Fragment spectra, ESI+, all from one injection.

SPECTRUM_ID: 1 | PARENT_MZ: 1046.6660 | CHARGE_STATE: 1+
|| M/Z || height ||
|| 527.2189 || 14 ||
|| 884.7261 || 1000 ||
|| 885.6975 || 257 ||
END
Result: Tentative composition C52H97NNaO18+. This ion alone may not settle the call. RT = 18.0 min

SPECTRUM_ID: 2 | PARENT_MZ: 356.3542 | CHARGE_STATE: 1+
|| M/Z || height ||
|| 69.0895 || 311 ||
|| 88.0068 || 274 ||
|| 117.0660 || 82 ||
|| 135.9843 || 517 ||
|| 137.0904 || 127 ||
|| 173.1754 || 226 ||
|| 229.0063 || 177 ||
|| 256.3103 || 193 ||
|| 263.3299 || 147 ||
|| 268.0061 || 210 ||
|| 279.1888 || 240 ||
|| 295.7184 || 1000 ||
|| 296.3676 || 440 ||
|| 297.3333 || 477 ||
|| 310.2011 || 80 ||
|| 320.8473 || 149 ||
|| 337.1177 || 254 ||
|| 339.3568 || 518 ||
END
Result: Composition C22H46NO2+; not identified further. RT = 18.0 min

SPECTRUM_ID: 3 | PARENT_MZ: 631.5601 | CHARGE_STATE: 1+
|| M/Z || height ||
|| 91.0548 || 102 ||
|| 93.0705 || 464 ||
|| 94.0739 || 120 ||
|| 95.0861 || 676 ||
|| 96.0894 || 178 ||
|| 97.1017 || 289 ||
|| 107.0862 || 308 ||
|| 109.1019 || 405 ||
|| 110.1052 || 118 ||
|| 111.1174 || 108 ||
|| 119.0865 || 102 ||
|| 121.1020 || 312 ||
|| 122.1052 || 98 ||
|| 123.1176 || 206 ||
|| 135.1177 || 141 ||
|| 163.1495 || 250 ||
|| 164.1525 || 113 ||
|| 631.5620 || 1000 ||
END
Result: By mass alone: 163.1495 C12H19+, 135.1177 C10H15+, 123.1176 C9H15+, 121.1020 C9H13+, 119.0865 C9H11+, 111.1174 C8H15+, 109.1019 C8H13+, 107.0862 C8H11+, 97.1017 C7H13+, 95.0861 C7H11+, 93.0705 C7H9+, 91.0548 C7H7+. Candidate ion formulas, none certain: C43H71N2O+ 0.14. RT = 18.1 min

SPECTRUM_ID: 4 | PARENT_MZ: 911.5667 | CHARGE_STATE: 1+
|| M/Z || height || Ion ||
|| 264.9875 || 18 ||  ||
|| 282.9852 || 633 || C5H9NaO10P+ ||
|| 623.4013 || 13 ||  ||
|| 627.3253 || 22 ||  ||
|| 629.5897 || 281 ||  ||
|| 651.5847 || 1000 || C39H81NaO3P+ ||
|| 652.2184 || 27 ||  ||
|| 669.5779 || 58 ||  ||
END
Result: Likely formula C47H85O13P ([M+Na]+, ion C47H85NaO13P+). A better scan would help confirm this. RT = 18.1 min

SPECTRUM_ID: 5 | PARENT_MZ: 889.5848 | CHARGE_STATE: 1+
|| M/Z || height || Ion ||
|| 345.3953 || 101 ||  ||
|| 583.4604 || 49 || C34H63O7+ ||
|| 605.4793 || 40 ||  ||
|| 627.6183 || 47 ||  ||
|| 629.5815 || 1000 ||  ||
|| 647.7692 || 75 ||  ||
|| 725.6848 || 45 ||  ||
|| 727.6830 || 59 ||  ||
|| 745.6883 || 36 ||  ||
|| 752.8087 || 35 ||  ||
|| 778.6156 || 63 ||  ||
|| 788.5842 || 38 ||  ||
|| 802.7907 || 73 ||  ||
|| 804.6223 || 364 ||  ||
|| 807.7411 || 72 ||  ||
|| 829.5652 || 38 ||  ||
|| 830.4119 || 48 ||  ||
|| 871.4950 || 132 ||  ||
END
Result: Tentatively the lipid PI 38:3 (C47H85O13P, [M+H]+). A better scan would help confirm this. RT = 18.1 min

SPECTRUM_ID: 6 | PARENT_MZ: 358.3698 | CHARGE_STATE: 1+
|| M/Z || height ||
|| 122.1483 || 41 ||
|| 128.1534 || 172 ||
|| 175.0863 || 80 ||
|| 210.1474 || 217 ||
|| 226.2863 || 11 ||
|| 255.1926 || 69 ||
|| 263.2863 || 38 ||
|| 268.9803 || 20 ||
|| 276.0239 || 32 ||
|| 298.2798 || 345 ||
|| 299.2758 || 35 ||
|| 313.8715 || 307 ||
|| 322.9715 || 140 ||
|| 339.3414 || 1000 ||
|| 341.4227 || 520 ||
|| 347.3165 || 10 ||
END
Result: Tentative composition C22H48NO2+. Some main peaks are unassigned, so the spectrum may be mixed. RT = 18.2 min

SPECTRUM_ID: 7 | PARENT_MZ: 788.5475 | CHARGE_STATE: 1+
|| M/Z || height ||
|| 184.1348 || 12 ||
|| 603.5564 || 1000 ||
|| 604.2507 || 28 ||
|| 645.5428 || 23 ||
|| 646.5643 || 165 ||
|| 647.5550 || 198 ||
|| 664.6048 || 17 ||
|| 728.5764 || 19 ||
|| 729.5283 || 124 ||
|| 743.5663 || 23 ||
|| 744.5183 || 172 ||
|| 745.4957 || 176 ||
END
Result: Tentative composition C42H79NO10P+. A better scan would help confirm this. RT = 18.2 min

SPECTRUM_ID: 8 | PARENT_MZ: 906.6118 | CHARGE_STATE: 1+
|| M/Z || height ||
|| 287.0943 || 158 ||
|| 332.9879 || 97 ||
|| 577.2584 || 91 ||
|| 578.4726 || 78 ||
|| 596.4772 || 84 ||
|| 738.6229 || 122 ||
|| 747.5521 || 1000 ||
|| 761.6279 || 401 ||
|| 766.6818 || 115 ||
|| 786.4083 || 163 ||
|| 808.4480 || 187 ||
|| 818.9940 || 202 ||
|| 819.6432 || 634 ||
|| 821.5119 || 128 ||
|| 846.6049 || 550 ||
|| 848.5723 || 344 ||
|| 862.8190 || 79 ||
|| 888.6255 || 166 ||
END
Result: Tentative composition C47H89NO13P+. A better scan would help confirm this. RT = 18.3 min

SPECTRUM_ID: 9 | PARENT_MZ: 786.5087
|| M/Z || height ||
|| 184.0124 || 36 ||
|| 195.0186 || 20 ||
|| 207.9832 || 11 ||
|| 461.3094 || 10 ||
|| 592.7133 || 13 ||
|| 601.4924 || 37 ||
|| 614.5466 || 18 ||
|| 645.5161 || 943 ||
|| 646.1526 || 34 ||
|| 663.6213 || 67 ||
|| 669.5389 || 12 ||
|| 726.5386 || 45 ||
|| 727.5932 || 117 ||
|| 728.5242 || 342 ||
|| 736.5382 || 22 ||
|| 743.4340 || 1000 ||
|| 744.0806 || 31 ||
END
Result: Tentative composition C43H74NNaO8P+. A better scan would help confirm this. RT = 18.3 min

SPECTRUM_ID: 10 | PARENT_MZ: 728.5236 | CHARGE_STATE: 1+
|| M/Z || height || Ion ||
|| 95.0862 || 12 ||  ||
|| 109.1018 || 11 ||  ||
|| 146.9622 || 11 ||  ||
|| 146.9828 || 1000 || C2H5NaO4P+ ||
|| 184.0743 || 13 ||  ||
|| 211.2070 || 20 ||  ||
|| 239.2390 || 22 ||  ||
|| 413.2095 || 25 ||  ||
|| 441.2413 || 32 ||  ||
|| 523.4756 || 452 || C33H63O4+ ||
|| 542.4923 || 14 ||  ||
|| 543.4982 || 43 ||  ||
|| 544.5013 || 94 ||  ||
|| 545.4555 || 475 || C33H62NaO4+ ||
|| 668.4945 || 60 ||  ||
|| 669.4474 || 217 ||  ||
|| 728.5254 || 86 || C38H76NNaO8P+ precursor ||
END
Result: Likely formula C38H76NO8P ([M+Na]+, ion C38H76NNaO8P+). Class: Glycerophospholipids. RT = 18.5 min

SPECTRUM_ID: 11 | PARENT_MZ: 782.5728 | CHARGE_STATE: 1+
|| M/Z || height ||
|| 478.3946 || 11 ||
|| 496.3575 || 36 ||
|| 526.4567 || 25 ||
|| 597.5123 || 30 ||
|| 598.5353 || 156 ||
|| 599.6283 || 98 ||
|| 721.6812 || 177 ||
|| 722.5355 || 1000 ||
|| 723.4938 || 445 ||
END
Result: Tentative composition C44H81NO8P+. A better scan would help confirm this. Some main peaks are unassigned, so the spectrum may be mixed. RT = 18.9 min

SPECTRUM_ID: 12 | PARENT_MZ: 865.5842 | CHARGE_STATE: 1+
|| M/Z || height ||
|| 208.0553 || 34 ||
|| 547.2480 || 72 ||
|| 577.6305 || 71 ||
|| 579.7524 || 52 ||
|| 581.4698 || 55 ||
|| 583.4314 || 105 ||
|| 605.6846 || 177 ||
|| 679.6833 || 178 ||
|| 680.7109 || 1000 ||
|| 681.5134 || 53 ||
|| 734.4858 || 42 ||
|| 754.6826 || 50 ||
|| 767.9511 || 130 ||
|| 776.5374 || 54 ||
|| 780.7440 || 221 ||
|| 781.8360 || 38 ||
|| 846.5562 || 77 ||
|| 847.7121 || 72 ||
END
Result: Tentative composition C45H86O13P+. This ion alone may not settle the call. Some main peaks are unassigned, so the spectrum may be mixed. RT = 18.9 min

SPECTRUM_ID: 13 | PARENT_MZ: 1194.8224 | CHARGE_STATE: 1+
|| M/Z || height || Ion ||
|| 205.1237 || 51 || C13H17O2+ ||
|| 219.1757 || 410 || C15H23O+ ||
|| 415.1773 || 127 || C23H27O7+ ||
|| 471.2402 || 71 || C27H35O7+ ||
|| 527.3029 || 59 ||  ||
|| 563.2310 || 1000 ||  ||
|| 619.2938 || 609 ||  ||
|| 675.3568 || 670 || C40H51O9+ ||
|| 711.2848 || 90 ||  ||
|| 729.2950 || 154 || C41H45O12+ ||
|| 731.4196 || 726 || C44H59O9+ ||
|| 767.3461 || 45 ||  ||
|| 785.3575 || 32 ||  ||
|| 787.4825 || 279 || C48H67O9+ ||
|| 823.4109 || 37 ||  ||
|| 843.5453 || 254 || C52H75O9+ ||
|| 879.4733 || 31 ||  ||
|| 899.6080 || 260 || C56H83O9+ ||
END
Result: Tentative composition C73H112NO12+. RT = 19.0 min

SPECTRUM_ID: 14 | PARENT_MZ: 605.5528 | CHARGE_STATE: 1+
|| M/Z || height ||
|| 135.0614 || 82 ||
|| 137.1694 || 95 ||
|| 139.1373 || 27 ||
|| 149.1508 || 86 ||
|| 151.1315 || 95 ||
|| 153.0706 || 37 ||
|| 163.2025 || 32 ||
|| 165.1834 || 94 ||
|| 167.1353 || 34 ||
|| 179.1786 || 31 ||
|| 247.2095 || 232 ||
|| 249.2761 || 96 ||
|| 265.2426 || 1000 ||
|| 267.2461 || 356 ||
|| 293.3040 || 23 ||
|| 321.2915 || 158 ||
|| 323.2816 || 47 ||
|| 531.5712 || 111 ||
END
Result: Tentative composition C39H73O4+. A better scan would help confirm this. Some main peaks are unassigned, so the spectrum may be mixed. RT = 19.0 min

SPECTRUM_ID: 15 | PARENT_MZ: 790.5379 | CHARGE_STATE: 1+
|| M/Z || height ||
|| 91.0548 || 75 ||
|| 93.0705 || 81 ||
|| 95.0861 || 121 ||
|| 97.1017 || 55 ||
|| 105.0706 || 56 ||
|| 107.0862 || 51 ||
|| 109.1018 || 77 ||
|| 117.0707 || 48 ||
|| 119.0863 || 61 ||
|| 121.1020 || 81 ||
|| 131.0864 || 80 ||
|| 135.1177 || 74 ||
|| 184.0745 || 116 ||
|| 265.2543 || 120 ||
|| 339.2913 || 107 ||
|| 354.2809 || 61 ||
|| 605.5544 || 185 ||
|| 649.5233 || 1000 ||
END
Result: By mass alone: 135.1177 C10H15+, 131.0864 C10H11+, 121.1020 C9H13+, 119.0863 C9H11+, 109.1018 C8H13+, 107.0862 C8H11+, 105.0706 C8H9+, 97.1017 C7H13+, 95.0861 C7H11+, 93.0705 C7H9+, 91.0548 C7H7+. RT = 19.0 min

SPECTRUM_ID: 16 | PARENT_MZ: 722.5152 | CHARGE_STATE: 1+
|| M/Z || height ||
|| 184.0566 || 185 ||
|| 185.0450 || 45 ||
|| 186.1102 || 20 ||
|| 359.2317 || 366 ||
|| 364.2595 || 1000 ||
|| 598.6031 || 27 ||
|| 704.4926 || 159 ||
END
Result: Tentative composition C41H73NO7P+. A better scan would help confirm this. RT = 19.0 min

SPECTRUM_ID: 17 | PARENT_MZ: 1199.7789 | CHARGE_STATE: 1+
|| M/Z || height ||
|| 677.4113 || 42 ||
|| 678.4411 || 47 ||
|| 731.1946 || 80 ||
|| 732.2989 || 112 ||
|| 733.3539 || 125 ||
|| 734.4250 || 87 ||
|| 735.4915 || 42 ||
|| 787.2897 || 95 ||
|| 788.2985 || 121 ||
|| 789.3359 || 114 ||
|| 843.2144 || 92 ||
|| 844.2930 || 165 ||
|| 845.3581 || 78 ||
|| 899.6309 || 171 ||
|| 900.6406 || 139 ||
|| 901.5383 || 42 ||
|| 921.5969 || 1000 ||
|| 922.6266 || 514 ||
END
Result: Tentative composition C73H108NaO12+. RT = 19.1 min

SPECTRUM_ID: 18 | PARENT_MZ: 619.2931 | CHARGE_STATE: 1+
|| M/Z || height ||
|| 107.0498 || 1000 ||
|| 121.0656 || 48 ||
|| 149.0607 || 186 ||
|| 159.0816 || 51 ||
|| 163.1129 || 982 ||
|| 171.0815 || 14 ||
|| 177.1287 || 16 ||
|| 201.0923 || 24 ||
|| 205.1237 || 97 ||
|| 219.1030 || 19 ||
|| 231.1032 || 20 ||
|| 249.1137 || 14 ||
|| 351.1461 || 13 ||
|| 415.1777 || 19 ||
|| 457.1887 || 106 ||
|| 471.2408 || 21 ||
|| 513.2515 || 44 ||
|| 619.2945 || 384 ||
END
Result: Candidate ion formulas, none certain: C36H43O9+ 0.74. The first would be C36H42O9 as [M+H]+. Under C36H43O9+: peaks explained: 513.2515 C29H37O8+, 457.1887 C25H29O8+, 205.1237 C13H17O2+, 163.1129 C11H15O+, 159.0816 C11H11O+, 149.0607 C9H9O2+, 121.0656 C8H9O+, 107.0498 C7H7O+. RT = 19.1 min

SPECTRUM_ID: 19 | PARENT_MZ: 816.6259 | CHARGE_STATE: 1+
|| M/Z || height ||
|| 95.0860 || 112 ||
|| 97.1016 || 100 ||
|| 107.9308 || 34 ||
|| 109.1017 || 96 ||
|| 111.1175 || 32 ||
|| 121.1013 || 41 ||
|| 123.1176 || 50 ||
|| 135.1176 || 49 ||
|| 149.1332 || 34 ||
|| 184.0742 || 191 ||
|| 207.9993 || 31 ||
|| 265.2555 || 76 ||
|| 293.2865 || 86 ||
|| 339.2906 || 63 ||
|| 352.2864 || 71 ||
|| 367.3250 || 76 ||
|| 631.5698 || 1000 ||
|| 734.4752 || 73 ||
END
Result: By mass alone: 123.1176 C9H15+, 109.1017 C8H13+, 97.1016 C7H13+, 95.0860 C7H11+. RT = 19.2 min

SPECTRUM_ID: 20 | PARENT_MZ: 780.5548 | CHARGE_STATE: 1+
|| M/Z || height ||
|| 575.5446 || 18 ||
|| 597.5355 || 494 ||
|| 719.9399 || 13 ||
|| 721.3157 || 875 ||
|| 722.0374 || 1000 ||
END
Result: Tentative composition C42H80NNaO8P+. Some main peaks are unassigned, so the spectrum may be mixed. RT = 19.2 min

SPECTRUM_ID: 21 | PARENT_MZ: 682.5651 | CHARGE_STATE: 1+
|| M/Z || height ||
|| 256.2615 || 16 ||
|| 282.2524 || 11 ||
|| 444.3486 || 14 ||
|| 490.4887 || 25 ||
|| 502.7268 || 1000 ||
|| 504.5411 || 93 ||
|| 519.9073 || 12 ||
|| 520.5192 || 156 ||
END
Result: Likely inorganic or metal-containing ion. RT = 19.2 min

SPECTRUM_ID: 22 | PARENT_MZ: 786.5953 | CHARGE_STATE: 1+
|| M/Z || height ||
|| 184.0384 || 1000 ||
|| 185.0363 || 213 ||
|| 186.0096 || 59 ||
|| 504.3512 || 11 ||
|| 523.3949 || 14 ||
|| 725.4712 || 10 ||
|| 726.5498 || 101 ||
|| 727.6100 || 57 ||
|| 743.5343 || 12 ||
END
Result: Tentatively the lipid PC 36:3 (C44H82NO8P, [M+H]+). What was isolated is the M+2 isotope of that ion. RT = 19.3 min

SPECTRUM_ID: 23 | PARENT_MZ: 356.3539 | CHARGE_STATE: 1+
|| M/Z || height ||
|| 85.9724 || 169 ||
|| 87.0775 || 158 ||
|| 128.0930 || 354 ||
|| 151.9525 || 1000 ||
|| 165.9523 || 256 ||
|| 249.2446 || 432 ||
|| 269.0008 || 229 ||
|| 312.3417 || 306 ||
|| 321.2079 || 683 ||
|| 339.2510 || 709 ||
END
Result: Tentative composition C22H46NO2+. RT = 19.3 min

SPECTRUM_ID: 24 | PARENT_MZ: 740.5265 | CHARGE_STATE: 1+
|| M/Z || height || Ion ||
|| 91.0546 || 44 || C7H7+ ||
|| 95.0861 || 119 || C7H11+ ||
|| 109.1018 || 72 || C8H13+ ||
|| 119.0861 || 74 || C9H11+ ||
|| 120.9668 || 261 ||  ||
|| 133.1019 || 46 || C10H13+ ||
|| 164.0093 || 479 ||  ||
|| 184.0744 || 950 || C5H15NO4P+ ||
|| 203.1806 || 134 || C15H23+ ||
|| 239.2384 || 69 || C16H31O+ ||
|| 313.2756 || 605 || C19H37O3+ ||
|| 330.2809 || 77 || C22H36NO+ ||
|| 367.2867 || 46 || C22H39O4+ ||
|| 576.5099 || 151 ||  ||
|| 577.5129 || 202 ||  ||
|| 598.4918 || 181 ||  ||
|| 599.5045 || 1000 ||  ||
|| 697.4733 || 68 ||  ||
END
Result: Composition C41H75NO8P+; not identified further. Class: Glycerophospholipids. RT = 19.3 min

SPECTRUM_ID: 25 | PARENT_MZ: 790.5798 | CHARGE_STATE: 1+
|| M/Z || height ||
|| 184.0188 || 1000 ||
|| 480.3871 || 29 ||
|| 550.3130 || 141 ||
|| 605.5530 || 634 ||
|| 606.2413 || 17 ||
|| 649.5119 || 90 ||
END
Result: Tentative composition C46H81NO7P+. A better scan would help confirm this. Some main peaks are unassigned, so the spectrum may be mixed. RT = 19.3 min

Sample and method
Species: Homo sapiens
Instrument: LTQ Orbitrap Velos
Study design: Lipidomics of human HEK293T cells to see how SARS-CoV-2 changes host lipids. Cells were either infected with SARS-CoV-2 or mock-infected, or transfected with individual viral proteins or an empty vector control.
Sample: strain: HEK293T; material: cells; time: 48 h; treatment: viral protein E plasmid
Title: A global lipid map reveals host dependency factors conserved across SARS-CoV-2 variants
